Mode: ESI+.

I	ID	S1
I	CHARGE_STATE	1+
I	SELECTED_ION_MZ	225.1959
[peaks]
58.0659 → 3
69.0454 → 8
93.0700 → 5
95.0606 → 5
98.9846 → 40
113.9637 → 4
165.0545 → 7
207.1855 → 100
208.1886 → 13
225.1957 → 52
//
Ion C13H25N2O+, likely [M+H]+ of C13H24N2O; structure open. Retention time: 9.5 min.
Peak formulas, by exact mass: 69.0454 C3H5N2+ (C10H20O lost) | 93.0700 C7H9+ (C6H16N2O lost) | 95.0606 C5H7N2+ (C8H18O lost) | 207.1855 C13H23N2+ (H2O lost) | 225.1957 C13H25N2O+ precursor

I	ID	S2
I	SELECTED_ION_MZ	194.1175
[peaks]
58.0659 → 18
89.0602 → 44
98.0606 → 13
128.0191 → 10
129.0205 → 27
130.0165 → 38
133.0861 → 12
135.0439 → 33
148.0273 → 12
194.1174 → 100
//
Ion C11H16NO2+, likely [M+H]+ of C11H15NO2; structure open. Retention time: 12.4 min.

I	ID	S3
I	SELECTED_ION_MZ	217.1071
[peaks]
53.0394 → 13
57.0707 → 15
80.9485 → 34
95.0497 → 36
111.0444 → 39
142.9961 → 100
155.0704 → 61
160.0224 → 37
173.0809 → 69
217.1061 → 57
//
Best ion formula, uncertain: C10H17O5+. Retention time: 21.5 min.
Peak formulas, by exact mass: 53.0394 C4H5+ (C6H12O5 lost) | 57.0707 C4H9+ (C6H8O5 lost) | 95.0497 C6H7O+ (C4H10O4 lost) | 111.0444 C6H7O2+ (C4H10O3 lost) | 155.0704 C8H11O3+ (C2H6O2 lost) | 173.0809 C8H13O4+ (C2H4O lost) | 217.1061 C10H17O5+ precursor

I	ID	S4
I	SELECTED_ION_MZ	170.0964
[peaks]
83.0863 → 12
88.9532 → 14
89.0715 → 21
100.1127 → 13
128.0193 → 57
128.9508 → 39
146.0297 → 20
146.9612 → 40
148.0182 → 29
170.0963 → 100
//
Best ion formula, uncertain: C12H12N+. This spectrum alone may not be enough to confirm it. Much of the strong signal is not assigned to this ion. Retention time: 40.4 min.

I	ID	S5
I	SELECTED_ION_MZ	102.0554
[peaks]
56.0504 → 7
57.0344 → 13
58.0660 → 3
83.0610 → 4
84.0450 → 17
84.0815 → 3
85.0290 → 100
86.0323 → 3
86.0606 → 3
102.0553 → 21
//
Precursor loses NH3 to 85.0290, H2O to 84.0450, CH3NO to 57.0344. Retention time: 1.2 min.

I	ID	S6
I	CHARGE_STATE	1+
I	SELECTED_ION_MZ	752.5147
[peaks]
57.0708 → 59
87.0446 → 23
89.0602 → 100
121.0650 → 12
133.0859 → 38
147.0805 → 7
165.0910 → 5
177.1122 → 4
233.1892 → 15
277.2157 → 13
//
Likely CC(C)(C)CC(C)(C)c1ccc(OCCOCCOCCOCCOCCOCCOCCOCCOCCOCCOCCOCCO)cc1 (C38H70O13, [M+NH4]+). Likely class: Benzene and substituted derivatives. Retention time: 36.5 min.
Ranked candidates for C38H70O13 [M+NH4]+: CC(C)(C)CC(C)(C)c1ccc(OCCOCCOCCOCCOCCOCCOCCOCCOCCOCCOCCOCCO)cc1, p=75% | CCCCCCCCc1ccc(OCCOCCOCCOCCOCCOCCOCCOCCOCCOCCOCCOCCO)cc1, p=4% | other, p=21%
Peak formulas, by exact mass: 57.0708 C4H9+ | 87.0446 C4H7O2+ | 89.0602 C4H9O2+ | 121.0650 C8H9O+ | 133.0859 C6H13O3+ | 147.0805 C10H11O+ | 165.0910 C10H13O2+ | 177.1122 C8H17O4+ | 233.1892 C16H25O+ | 277.2157 C18H29O2+

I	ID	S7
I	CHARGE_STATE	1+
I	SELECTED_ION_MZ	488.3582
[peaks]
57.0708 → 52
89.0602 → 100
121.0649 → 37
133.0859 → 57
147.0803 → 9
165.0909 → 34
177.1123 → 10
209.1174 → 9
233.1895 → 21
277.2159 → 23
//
Likely CC(C)(C)CC(C)(C)c1ccc(OCCOCCOCCOCCOCCOCCO)cc1 (C26H46O7, [M+NH4]+). Retention time: 32.1 min.
Ranked candidates for C26H46O7 [M+NH4]+: CC(C)(C)CC(C)(C)c1ccc(OCCOCCOCCOCCOCCOCCO)cc1, p=77% | other, p=23%
Peak formulas, by exact mass: 57.0708 C4H9+ | 121.0649 C8H9O+ | 147.0803 C10H11O+ | 165.0909 C10H13O2+ | 209.1174 C12H17O3+ | 233.1895 C16H25O+

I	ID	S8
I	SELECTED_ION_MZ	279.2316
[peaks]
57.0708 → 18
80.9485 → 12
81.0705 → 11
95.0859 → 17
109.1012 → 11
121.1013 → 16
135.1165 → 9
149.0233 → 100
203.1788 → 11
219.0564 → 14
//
Composition C18H31O2+; not identified further. Retention time: 25.0 min.

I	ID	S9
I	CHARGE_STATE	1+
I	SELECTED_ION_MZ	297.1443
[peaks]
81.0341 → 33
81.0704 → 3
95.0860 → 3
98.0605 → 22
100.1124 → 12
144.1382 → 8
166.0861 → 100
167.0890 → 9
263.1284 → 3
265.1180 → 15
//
Best ion formula, uncertain: C14H21N2O5+. Retention time: 3.7 min.
Peak formulas, by exact mass: 81.0341 C5H5O+ | 98.0605 C5H8NO+ (C9H13NO4 lost) | 100.1124 C6H14N+ (C8H7NO5 lost) | 144.1382 C8H18NO+ (C6H3NO4 lost) | 166.0861 C9H12NO2+ (C5H9NO3 lost) | 265.1180 C13H17N2O4+ (CH4O lost)

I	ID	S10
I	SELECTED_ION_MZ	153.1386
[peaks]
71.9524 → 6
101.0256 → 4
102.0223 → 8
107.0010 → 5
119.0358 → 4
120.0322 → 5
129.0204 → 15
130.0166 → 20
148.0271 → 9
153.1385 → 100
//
Best ion formula, uncertain: C9H17N2+. Retention time: 16.0 min.

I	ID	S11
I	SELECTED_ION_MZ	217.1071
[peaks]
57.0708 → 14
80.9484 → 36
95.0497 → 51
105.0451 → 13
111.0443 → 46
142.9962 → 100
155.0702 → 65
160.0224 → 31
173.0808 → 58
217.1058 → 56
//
Best ion formula, uncertain: C10H17O5+. Retention time: 18.8 min.
Peak formulas, by exact mass: 57.0708 C4H9+ (C6H8O5 lost) | 95.0497 C6H7O+ (C4H10O4 lost) | 111.0443 C6H7O2+ (C4H10O3 lost) | 155.0702 C8H11O3+ (C2H6O2 lost) | 173.0808 C8H13O4+ (C2H4O lost) | 217.1058 C10H17O5+ precursor

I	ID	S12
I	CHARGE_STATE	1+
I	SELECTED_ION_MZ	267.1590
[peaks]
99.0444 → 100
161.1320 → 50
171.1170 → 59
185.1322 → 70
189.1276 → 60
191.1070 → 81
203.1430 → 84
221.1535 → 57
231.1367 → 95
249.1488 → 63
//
Composition C15H23O4+; not identified further. A better scan would help confirm this. Retention time: 7.0 min.
Peak formulas, by exact mass: 99.0444 C5H7O2+ (C10H16O2 lost) | 161.1320 C12H17+ (C3H6O4 lost) | 171.1170 C13H15+ (C2H8O4 lost) | 185.1322 C14H17+ (CH6O4 lost) | 189.1276 C13H17O+ (C2H6O3 lost) | 191.1070 C12H15O2+ (C3H8O2 lost) | 203.1430 C14H19O+ (CH2O2 + H2O lost) | 221.1535 C14H21O2+ (CH2O2 lost) | 249.1488 C15H21O3+ (H2O lost)

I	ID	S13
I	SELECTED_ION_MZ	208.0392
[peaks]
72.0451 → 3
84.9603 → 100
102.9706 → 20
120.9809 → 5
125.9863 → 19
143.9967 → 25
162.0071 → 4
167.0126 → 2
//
Probably not a sample metabolite as such: calcium adduct ion, CaC7H10N3O2+. Retention time: 36.7 min.

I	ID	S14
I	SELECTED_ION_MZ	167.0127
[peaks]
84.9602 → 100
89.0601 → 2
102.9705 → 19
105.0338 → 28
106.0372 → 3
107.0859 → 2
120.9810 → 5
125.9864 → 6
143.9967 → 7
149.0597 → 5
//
Likely inorganic or metal-containing ion. Retention time: 30.3 min.

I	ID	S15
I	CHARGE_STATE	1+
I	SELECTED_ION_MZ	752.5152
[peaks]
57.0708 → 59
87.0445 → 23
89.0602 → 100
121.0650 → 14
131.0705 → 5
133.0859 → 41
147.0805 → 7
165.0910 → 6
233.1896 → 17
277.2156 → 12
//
Likely CC(C)(C)CC(C)(C)c1ccc(OCCOCCOCCOCCOCCOCCOCCOCCOCCOCCOCCOCCO)cc1 (C38H70O13, [M+NH4]+). Likely class: Benzene and substituted derivatives. Retention time: 33.4 min.
Ranked candidates for C38H70O13 [M+NH4]+: CC(C)(C)CC(C)(C)c1ccc(OCCOCCOCCOCCOCCOCCOCCOCCOCCOCCOCCOCCO)cc1, p=75% | CCCCCCCCc1ccc(OCCOCCOCCOCCOCCOCCOCCOCCOCCOCCOCCOCCO)cc1, p=4% | other, p=21%
Peak formulas, by exact mass: 57.0708 C4H9+ | 87.0445 C4H7O2+ | 89.0602 C4H9O2+ | 121.0650 C8H9O+ | 131.0705 C6H11O3+ | 133.0859 C6H13O3+ | 147.0805 C10H11O+ | 165.0910 C10H13O2+ | 233.1896 C16H25O+ | 277.2156 C18H29O2+

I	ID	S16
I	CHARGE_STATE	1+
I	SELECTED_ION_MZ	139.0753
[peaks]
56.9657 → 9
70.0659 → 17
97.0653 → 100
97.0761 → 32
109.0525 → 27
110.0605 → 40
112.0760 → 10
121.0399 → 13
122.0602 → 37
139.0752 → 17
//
Precursor loses C2H2O to 97.0653. Low-mass fragments fit 110.0605 C6H8NO+, 97.0761 C5H9N2+, 97.0653 C6H9O+. Retention time: 1.4 min.

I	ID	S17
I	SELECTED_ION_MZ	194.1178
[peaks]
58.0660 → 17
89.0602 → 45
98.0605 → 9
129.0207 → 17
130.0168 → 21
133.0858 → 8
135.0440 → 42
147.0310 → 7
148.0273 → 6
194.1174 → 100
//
Precursor loses C3H9N to 135.0440. Retention time: 41.2 min.

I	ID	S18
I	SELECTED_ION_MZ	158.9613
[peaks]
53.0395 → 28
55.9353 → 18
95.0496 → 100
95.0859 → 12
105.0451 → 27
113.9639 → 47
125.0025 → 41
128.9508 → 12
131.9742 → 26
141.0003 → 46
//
Precursor loses CH2O to 128.9508. Retention time: 39.9 min.

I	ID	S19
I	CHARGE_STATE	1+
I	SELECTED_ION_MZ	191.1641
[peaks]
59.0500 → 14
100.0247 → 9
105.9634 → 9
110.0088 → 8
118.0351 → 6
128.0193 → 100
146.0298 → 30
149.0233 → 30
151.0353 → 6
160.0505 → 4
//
Best ion formula, uncertain: C10H23O3+. Much of the strong signal is not assigned to this ion. Retention time: 39.5 min.

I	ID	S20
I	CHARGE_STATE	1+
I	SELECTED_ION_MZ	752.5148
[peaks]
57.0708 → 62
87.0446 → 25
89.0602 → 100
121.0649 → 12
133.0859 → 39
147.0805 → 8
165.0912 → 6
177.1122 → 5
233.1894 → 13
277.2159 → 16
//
Likely CC(C)(C)CC(C)(C)c1ccc(OCCOCCOCCOCCOCCOCCOCCOCCOCCOCCOCCOCCO)cc1 (C38H70O13, [M+NH4]+). Retention time: 33.0 min.
Ranked candidates for C38H70O13 [M+NH4]+: CC(C)(C)CC(C)(C)c1ccc(OCCOCCOCCOCCOCCOCCOCCOCCOCCOCCOCCOCCO)cc1, p=75% | CCCCCCCCc1ccc(OCCOCCOCCOCCOCCOCCOCCOCCOCCOCCOCCOCCO)cc1, p=4% | other, p=21%
Peak formulas, by exact mass: 57.0708 C4H9+ | 87.0446 C4H7O2+ | 89.0602 C4H9O2+ | 121.0649 C8H9O+ | 133.0859 C6H13O3+ | 147.0805 C10H11O+ | 165.0912 C10H13O2+ | 177.1122 C8H17O4+ | 233.1894 C16H25O+ | 277.2159 C18H29O2+

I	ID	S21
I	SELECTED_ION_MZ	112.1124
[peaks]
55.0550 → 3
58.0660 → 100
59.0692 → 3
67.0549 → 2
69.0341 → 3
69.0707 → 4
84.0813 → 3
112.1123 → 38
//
Best ion formula, uncertain: C7H14N+. This spectrum alone may not be enough to confirm it. Retention time: 5.8 min.
Ranked candidates for C7H14N [M]+: 1,1-dimethyl-3,6-dihydro-2H-pyridin-1-ium, C[N+]1(C)CC=CCC1, p=18% | other, p=82%
Peak formulas, by exact mass: 58.0660 C3H8N+ (C4H6 lost) | 69.0707 C5H9+ (C2H5N lost) | 112.1123 C7H14N+ precursor

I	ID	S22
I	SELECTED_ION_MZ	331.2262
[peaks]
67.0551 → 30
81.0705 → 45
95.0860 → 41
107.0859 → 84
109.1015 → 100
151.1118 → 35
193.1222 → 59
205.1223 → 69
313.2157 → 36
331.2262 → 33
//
Ion C21H31O3+, likely [M+H]+ of C21H30O3; structure open. Retention time: 9.2 min.
Peak formulas, by exact mass: 67.0551 C5H7+ | 81.0705 C6H9+ | 95.0860 C7H11+ | 107.0859 C8H11+ | 109.1015 C8H13+ | 151.1118 C10H15O+ (C11H16O2 lost) | 193.1222 C12H17O2+ (C9H14O lost) | 205.1223 C13H17O2+ (C8H14O lost) | 313.2157 C21H29O2+ (H2O lost) | 331.2262 C21H31O3+ precursor

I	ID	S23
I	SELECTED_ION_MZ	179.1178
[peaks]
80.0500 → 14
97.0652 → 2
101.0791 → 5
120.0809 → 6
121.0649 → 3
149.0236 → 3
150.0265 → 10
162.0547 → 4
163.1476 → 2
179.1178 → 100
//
Composition C10H15N2O+; not identified further. Retention time: 2.0 min.

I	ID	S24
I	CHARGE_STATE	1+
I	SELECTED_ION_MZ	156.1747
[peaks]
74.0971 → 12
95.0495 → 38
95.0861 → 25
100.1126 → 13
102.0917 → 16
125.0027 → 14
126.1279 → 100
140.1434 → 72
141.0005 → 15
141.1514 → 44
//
Composition C10H22N+; not identified further. A better scan would help confirm this. Retention time: 21.8 min.
Peak formulas, by exact mass: 74.0971 C4H12N+ (C6H10 lost) | 100.1126 C6H14N+ (C4H8 lost) | 126.1279 C8H16N+ (C2H6 lost) | 140.1434 C9H18N+ (CH4 lost)

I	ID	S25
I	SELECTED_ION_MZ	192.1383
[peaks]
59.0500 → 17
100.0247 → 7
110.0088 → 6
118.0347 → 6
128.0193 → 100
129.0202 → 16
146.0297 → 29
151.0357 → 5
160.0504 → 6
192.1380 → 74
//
Best ion formula, uncertain: C12H18NO+. This spectrum alone may not be enough to confirm it. Much of the strong signal is not assigned to this ion. Retention time: 2.3 min.

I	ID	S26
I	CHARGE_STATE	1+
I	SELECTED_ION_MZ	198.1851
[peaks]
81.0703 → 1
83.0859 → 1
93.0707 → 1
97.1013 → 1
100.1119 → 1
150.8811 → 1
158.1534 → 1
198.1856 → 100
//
Ion C12H24NO+, likely [M+H]+ of C12H23NO; structure open. Retention time: 28.4 min.
Peak formulas, by exact mass: 81.0703 C6H9+ (C6H15NO lost) | 83.0859 C6H11+ (C6H13NO lost) | 93.0707 C7H9+ (C5H15NO lost) | 97.1013 C7H13+ (C5H11NO lost) | 100.1119 C6H14N+ (C6H10O lost) | 158.1534 C9H20NO+ (C3H4 lost) | 198.1856 C12H24NO+ precursor

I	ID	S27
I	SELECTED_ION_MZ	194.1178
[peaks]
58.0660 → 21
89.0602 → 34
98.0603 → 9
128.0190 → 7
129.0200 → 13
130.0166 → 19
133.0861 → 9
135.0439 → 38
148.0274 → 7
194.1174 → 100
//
Precursor loses C3H9N to 135.0439. Low-mass fragments fit 98.0603 C5H8NO+, 89.0602 C4H9O2+. Commonly read as 89.0602 (polyethylene glycol unit), though other structures fit. Retention time: 39.9 min.

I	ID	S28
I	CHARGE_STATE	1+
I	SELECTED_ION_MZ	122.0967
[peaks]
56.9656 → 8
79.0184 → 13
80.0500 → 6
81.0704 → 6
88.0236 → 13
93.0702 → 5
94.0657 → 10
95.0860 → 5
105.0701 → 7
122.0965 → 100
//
Best ion formula, uncertain: C8H12N+. This spectrum alone may not be enough to confirm it. Retention time: 5.7 min.
Peak formulas, by exact mass: 80.0500 C5H6N+ (C3H6 lost) | 81.0704 C6H9+ (C2H3N lost) | 93.0702 C7H9+ (CH3N lost) | 94.0657 C6H8N+ (C2H4 lost) | 95.0860 C7H11+ (HCN lost) | 105.0701 C8H9+ (NH3 lost) | 122.0965 C8H12N+ precursor

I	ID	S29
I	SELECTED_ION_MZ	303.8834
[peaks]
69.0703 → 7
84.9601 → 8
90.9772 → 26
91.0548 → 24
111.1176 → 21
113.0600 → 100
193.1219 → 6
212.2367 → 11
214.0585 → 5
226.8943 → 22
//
Low-mass fragments fit 69.0703 C5H9+. Retention time: 37.0 min.

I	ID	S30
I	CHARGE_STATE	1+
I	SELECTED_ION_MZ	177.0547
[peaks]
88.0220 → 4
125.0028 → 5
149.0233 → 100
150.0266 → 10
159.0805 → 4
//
Best ion formula, uncertain: C10H9O3+. This spectrum alone may not be enough to confirm it. Retention time: 5.7 min.
Ranked candidates for C10H10O4 [M+H-H2O]+: Monoethyl phthalate, CCOC(=O)c1ccccc1C(=O)O, p=23% | other, p=77%
Peak formulas, by exact mass: 149.0233 C8H5O3+ (C2H4 lost)

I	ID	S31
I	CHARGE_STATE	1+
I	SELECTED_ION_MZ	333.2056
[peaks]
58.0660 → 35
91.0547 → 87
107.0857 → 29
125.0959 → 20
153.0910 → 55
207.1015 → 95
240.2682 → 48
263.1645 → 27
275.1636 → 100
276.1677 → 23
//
Tentatively Cannabichromanon, CCCCCc1cc(O)c2c(c1)OC(C)(C)C(CCC(C)=O)C2=O or a related isomer (C20H28O4, [M+H]+). Retention time: 27.2 min.
Ranked candidates for C20H28O4 [M+H]+: Cannabichromanon, CCCCCc1cc(O)c2c(c1)OC(C)(C)C(CCC(C)=O)C2=O, p=22% | other, p=78%
Peak formulas, by exact mass: 91.0547 C7H7+ | 107.0857 C8H11+ | 125.0959 C8H13O+ | 153.0910 C9H13O2+ (C11H16O2 lost) | 207.1015 C12H15O3+ (C8H14O lost) | 263.1645 C16H23O3+ (C4H6O lost) | 275.1636 C17H23O3+ (C3H6O lost)

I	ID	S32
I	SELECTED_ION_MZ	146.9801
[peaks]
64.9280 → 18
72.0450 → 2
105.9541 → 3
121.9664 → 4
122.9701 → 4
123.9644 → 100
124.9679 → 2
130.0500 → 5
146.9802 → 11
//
Likely inorganic or metal-containing ion. Retention time: 32.6 min.

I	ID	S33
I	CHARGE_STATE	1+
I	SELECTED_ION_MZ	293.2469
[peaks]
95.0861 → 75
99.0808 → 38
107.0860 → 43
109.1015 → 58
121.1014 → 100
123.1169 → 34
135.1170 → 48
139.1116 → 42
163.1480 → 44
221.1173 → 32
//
Ion C19H33O2+, likely [M+H]+ of C19H32O2; structure open. Retention time: 27.1 min.
Ranked candidates for C19H32O2 [M+H]+: Androstane-3,17-diol, CC12CCC3C(CCC4CC(O)CCC43C)C1CCC2O, p=44% | CC(=O)C1CCC2C1(C)CCC1C(C)(C)C(O)CCC12C, p=5% | other, p=51%
Peak formulas, by exact mass: 95.0861 C7H11+ (C12H22O2 lost) | 99.0808 C6H11O+ (C13H22O lost) | 107.0860 C8H11+ (C11H22O2 lost) | 109.1015 C8H13+ (C11H20O2 lost) | 121.1014 C9H13+ (C10H20O2 lost) | 123.1169 C9H15+ (C10H18O2 lost) | 135.1170 C10H15+ (C9H18O2 lost) | 139.1116 C9H15O+ (C10H18O lost) | 163.1480 C12H19+ (C7H14O2 lost)

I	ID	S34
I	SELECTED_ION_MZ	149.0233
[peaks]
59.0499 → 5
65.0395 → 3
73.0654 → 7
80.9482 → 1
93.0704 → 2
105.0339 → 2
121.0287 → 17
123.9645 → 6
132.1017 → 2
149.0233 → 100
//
Composition C8H5O3+; not identified further. Retention time: 28.6 min.

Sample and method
Species named by the depositors: Water
Method: in-house method, reversed-phase LC-HRMS
Material: drinking water passive sampler extract
